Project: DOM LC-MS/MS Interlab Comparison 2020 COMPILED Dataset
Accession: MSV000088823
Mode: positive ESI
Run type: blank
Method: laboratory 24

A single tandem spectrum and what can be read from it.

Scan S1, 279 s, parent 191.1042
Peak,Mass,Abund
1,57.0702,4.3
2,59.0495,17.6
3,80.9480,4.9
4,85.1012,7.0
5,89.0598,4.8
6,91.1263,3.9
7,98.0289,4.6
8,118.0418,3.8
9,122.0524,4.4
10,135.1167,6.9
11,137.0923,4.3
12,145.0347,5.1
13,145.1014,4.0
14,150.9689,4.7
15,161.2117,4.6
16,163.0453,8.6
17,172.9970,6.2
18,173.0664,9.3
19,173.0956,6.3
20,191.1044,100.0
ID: Best ion formula, uncertain: C10H16NaO2+. This scan alone may not settle the call.
